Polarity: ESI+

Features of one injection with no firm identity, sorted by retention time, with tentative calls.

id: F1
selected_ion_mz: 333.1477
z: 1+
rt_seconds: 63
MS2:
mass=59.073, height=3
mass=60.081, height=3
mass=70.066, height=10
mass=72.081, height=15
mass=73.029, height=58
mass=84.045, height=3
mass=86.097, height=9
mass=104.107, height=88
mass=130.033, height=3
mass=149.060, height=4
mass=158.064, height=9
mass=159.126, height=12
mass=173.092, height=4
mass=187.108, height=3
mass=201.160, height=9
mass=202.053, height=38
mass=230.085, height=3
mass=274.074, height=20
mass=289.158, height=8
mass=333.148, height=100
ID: Losses from the precursor: C3H9N to 274.074. Fragments with one fitting formula: 104.107 C5H14NO+, 86.097 C5H12N+, 73.029 C3H5O2+, 72.081 C4H10N+, 70.066 C4H8N+. Commonly read as 104.107 (choline), though other structures fit. Ranked ion formulas (unconfirmed): C14H25N2O5S+ (score 0.46, explains 97%). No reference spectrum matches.

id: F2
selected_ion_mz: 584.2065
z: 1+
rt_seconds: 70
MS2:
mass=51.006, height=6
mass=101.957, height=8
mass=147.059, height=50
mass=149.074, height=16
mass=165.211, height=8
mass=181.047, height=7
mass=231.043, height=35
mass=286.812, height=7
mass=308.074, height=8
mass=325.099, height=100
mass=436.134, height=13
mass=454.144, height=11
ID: Likely formula C21H37N5O10S2 ([M+H]+, ion C21H38N5O10S2+).
Peak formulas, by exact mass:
147.059 C5H11N2OS+
149.074 C5H13N2OS+
181.047 C5H13N2OS2+
436.134 C15H26N5O6S2+
454.144 C15H28N5O7S2+
Chance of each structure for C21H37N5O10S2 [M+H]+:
CC(C)(CO)C(O)C(=O)NCCC(=O)NCCSSCC(NC(=O)CCC(N)C(=O)O)C(=O)NCC(=O)O (in silico) (0.20)
something else (0.80)

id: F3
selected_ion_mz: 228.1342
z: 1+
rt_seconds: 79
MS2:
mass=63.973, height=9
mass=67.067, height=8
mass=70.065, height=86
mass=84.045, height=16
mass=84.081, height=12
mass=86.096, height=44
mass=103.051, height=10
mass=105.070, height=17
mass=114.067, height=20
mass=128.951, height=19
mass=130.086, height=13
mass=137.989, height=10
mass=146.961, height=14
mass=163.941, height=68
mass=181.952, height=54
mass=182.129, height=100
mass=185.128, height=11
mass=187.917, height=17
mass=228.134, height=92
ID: Best ion formula, uncertain: C10H18N3O3+. Another ion of the same compound would help confirm this.
Peak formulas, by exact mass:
70.065 C4H8N+
84.045 C4H6NO+
84.081 C5H10N+
86.096 C5H12N+
103.051 C3H7N2O2+
105.070 C8H9+
114.067 C4H8N3O+
130.086 C6H12NO2+ (loss of C4H6N2O)
182.129 C9H16N3O+ (loss of CH2O2)
185.128 C9H17N2O2+ (loss of HNCO)
228.134 C10H18N3O3+ (precursor)

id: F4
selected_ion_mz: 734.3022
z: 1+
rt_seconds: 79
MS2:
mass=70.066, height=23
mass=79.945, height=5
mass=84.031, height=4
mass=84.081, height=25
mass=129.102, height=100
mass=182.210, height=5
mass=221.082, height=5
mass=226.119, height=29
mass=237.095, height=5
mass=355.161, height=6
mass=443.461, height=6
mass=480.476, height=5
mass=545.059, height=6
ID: Likely formula C29H47N7O13S ([M+H]+, ion C29H48N7O13S+). Class: Polypeptides.
Peak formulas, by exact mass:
70.066 C4H8N+
84.081 C5H10N+
129.102 C6H13N2O+
226.119 C10H16N3O3+
Chance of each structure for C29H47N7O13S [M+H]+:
CSCCC(NC(=O)C(CC(=O)O)NC(=O)C1CCCN1C(=O)C(CCC(=O)O)NC(=O)C(CCCCN)NC(=O)C(N)CC(=O)O)C(=O)O (in silico) (0.10)
CSCCC(NC(=O)C(CC(=O)O)NC(=O)C1CCCN1C(=O)C(CCC(=O)O)NC(=O)C(CC(=O)O)NC(=O)C(N)CCCCN)C(=O)O (in silico) (0.04)
something else (0.86)

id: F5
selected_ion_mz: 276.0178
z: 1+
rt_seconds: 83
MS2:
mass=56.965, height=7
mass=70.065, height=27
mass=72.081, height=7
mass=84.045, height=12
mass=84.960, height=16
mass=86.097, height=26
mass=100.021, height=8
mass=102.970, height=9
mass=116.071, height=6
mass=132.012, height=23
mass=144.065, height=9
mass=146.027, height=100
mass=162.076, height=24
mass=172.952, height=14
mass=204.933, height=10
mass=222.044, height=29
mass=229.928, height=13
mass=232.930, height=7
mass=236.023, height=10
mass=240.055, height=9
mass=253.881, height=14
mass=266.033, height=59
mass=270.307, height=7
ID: Fragments with one fitting formula: 84.045 C4H6NO+, 72.081 C4H10N+, 70.065 C4H8N+. Commonly read as 70.065 (proline immonium), though other structures fit. No confident formula. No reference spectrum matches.

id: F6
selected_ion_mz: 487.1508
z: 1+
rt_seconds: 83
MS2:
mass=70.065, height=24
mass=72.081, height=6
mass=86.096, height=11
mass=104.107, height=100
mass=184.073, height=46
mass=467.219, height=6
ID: Fragments with one fitting formula: 104.107 C5H14NO+, 86.096 C5H12N+, 72.081 C4H10N+, 70.065 C4H8N+. Commonly read as 104.107 (choline), 70.065 (proline immonium), though other structures fit. Ranked ion formulas (unconfirmed): C27H23N2O7+ (score 0.15, explains 92%). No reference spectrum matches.

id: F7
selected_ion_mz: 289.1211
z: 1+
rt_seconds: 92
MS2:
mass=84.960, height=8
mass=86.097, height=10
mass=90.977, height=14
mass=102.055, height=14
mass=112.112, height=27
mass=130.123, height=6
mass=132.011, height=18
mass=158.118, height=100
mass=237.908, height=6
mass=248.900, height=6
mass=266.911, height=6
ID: Fragments with one fitting formula: 158.118 C8H16NO2+, 130.123 C7H16NO+, 112.112 C7H14N+, 102.055 C4H8NO2+, 86.097 C5H12N+. Ranked ion formulas (unconfirmed): C12H21N2O4S+ (score 0.19, explains 59%). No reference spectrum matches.

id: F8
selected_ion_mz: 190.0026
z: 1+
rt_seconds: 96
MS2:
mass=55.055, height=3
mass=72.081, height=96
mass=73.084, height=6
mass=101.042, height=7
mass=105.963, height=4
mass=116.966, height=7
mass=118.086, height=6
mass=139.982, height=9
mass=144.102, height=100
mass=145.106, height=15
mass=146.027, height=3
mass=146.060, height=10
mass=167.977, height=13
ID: Reads as inorganic or metal-containing ion. A better scan would help confirm this.

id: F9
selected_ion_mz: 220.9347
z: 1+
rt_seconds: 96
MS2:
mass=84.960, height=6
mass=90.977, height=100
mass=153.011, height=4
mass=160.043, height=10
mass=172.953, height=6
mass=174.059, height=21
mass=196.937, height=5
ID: Reads as inorganic or metal-containing ion.

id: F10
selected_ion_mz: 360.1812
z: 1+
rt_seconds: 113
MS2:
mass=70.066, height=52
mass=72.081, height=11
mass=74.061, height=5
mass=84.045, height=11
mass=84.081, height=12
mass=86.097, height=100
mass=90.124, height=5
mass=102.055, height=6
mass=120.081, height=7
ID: Ranked ion formulas (unconfirmed): C20H26NO5+ (score 0.90, explains 88%). If C20H26NO5+: fragments: 120.081 C8H10N+, 102.055 C4H8NO2+, 86.097 C5H12N+, 84.081 C5H10N+, 84.045 C4H6NO+, 74.061 C3H8NO+, 72.081 C4H10N+, 70.066 C4H8N+. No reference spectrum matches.

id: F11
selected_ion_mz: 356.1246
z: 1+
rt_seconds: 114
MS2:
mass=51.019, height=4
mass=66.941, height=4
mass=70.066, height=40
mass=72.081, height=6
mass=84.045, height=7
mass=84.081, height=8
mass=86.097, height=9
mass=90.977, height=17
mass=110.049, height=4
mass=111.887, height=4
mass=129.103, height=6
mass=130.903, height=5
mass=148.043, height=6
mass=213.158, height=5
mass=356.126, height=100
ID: Fragments with one fitting formula: 129.103 C6H13N2O+, 86.097 C5H12N+, 84.081 C5H10N+, 84.045 C4H6NO+, 72.081 C4H10N+, 70.066 C4H8N+. Commonly read as 86.097 (leucine or isoleucine immonium), 84.081 (lysine or pipecolate immonium), 84.045 (glutamate or glutamine fragment), though other structures fit. Ranked ion formulas (unconfirmed): C16H20F2N3O2S+ (score 0.27, explains 73%). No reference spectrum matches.

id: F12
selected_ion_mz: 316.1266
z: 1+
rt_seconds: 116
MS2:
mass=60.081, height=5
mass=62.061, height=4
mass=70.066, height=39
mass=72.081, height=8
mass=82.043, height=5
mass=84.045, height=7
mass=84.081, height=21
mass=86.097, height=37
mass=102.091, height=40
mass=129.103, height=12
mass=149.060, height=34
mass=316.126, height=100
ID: Fragments with one fitting formula: 129.103 C6H13N2O+, 102.091 C5H12NO+, 86.097 C5H12N+, 84.081 C5H10N+, 84.045 C4H6NO+, 72.081 C4H10N+, 70.066 C4H8N+, 62.061 C2H8NO+, 60.081 C3H10N+. Commonly read as 86.097 (leucine or isoleucine immonium), 84.081 (lysine or pipecolate immonium), 84.045 (glutamate or glutamine fragment), though other structures fit. Ranked ion formulas (unconfirmed): C14H19N3NaO4+ (score 0.08, explains 95%). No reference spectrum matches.

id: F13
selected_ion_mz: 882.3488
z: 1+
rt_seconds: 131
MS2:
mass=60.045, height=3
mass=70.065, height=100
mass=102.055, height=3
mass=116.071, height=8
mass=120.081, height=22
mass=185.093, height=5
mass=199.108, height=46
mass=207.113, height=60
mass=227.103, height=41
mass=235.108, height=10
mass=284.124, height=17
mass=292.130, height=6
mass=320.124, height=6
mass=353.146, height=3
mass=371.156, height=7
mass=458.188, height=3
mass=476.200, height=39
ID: Fragments with one fitting formula: 120.081 C8H10N+, 116.071 C5H10NO2+, 70.065 C4H8N+. Commonly read as 120.081 (phenylalanine immonium), 70.065 (proline immonium), though other structures fit. No confident formula. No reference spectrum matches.

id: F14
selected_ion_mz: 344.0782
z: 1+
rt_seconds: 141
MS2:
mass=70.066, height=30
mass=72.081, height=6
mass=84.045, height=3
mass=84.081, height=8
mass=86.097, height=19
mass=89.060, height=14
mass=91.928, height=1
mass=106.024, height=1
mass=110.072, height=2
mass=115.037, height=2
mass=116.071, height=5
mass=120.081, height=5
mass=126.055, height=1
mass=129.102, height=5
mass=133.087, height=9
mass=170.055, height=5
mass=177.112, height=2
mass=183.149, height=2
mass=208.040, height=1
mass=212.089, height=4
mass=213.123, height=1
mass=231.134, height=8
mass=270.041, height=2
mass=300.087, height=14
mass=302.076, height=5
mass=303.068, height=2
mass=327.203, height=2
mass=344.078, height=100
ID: Fragments with one fitting formula: 133.087 C6H13O3+, 129.102 C6H13N2O+, 120.081 C8H10N+, 116.071 C5H10NO2+, 110.072 C5H8N3+, 89.060 C4H9O2+, 86.097 C5H12N+, 84.081 C5H10N+, 84.045 C4H6NO+, 72.081 C4H10N+, 70.066 C4H8N+. Commonly read as 133.087 (polyethylene glycol unit), 120.081 (phenylalanine immonium), 89.060 (polyethylene glycol unit), though other structures fit. No confident formula. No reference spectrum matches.

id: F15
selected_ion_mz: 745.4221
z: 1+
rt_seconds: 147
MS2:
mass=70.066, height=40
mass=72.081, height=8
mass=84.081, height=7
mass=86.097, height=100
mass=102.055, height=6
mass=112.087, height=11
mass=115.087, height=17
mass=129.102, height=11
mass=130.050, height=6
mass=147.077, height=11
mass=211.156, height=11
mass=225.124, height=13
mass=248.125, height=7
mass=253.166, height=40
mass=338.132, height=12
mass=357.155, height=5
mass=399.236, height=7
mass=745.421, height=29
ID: Best ion formula, uncertain: C31H57N10O11+.
Peak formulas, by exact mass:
70.066 C4H8N+
72.081 C4H10N+
84.081 C5H10N+
86.097 C5H12N+
102.055 C4H8NO2+
112.087 C5H10N3+
115.087 C5H11N2O+
129.102 C6H13N2O+
130.050 C5H8NO3+
147.077 C5H11N2O3+
211.156 C10H19N4O+
225.124 C11H17N2O3+
248.125 C9H18N3O5+
253.166 C12H21N4O2+
745.421 C31H57N10O11+ (precursor)

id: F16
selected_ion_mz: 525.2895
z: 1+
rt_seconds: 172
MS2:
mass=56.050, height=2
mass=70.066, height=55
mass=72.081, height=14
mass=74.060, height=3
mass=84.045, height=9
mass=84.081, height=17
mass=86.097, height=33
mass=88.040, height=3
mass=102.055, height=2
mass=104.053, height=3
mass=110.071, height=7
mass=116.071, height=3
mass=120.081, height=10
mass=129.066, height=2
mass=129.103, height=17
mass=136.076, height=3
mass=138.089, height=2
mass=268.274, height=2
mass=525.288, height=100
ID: Fragments with one fitting formula: 136.076 C8H10NO+, 129.103 C6H13N2O+, 120.081 C8H10N+, 110.071 C5H8N3+, 88.040 C3H6NO2+, 86.097 C5H12N+, 84.081 C5H10N+, 84.045 C4H6NO+, 74.060 C3H8NO+, 72.081 C4H10N+, 70.066 C4H8N+. Commonly read as 120.081 (phenylalanine immonium), 86.097 (leucine or isoleucine immonium), 84.081 (lysine or pipecolate immonium), though other structures fit. Ranked ion formulas (unconfirmed): C23H42N4NaO8+ (score 0.10, explains 94%). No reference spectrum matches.

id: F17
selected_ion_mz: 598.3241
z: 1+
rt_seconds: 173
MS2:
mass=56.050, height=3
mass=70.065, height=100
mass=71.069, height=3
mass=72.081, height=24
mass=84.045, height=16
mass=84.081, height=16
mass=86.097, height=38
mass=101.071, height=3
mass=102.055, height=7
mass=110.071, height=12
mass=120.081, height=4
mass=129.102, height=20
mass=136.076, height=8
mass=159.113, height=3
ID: Fragments with one fitting formula: 136.076 C8H10NO+, 129.102 C6H13N2O+, 110.071 C5H8N3+, 102.055 C4H8NO2+, 86.097 C5H12N+, 84.081 C5H10N+, 84.045 C4H6NO+, 72.081 C4H10N+, 70.065 C4H8N+. Commonly read as 86.097 (leucine or isoleucine immonium), 84.081 (lysine or pipecolate immonium), 84.045 (glutamate or glutamine fragment), though other structures fit. Ranked ion formulas (unconfirmed): C31H44N5O7+ (score 0.15, explains 97%). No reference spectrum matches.

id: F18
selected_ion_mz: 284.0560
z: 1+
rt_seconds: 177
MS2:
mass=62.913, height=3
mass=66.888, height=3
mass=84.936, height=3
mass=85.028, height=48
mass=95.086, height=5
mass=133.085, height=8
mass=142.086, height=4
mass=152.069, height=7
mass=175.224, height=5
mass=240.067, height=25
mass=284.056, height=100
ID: Likely formula C10H15NO5S ([M+Na]+, ion C10H15NNaO5S+). A better scan would help confirm this.
Peak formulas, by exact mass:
85.028 C4H5O2+
95.086 C7H11+
133.085 C6H13O3+
142.086 C7H12NO2+
152.069 C6H11NNaO2+
240.067 C9H15NNaO3S+ (loss of CO2)
284.056 C10H15NNaO5S+ (precursor)

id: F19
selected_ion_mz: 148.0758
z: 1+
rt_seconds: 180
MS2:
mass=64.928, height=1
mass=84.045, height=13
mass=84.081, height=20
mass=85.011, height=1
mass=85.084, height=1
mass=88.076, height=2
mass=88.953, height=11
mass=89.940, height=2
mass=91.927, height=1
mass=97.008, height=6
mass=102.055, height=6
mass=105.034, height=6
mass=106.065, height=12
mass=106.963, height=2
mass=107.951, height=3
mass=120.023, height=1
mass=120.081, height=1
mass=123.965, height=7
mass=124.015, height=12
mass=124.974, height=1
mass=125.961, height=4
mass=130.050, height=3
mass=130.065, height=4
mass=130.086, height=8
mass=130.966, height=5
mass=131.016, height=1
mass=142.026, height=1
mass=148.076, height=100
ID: Likely formula C9H9NO ([M+H]+, ion C9H10NO+).
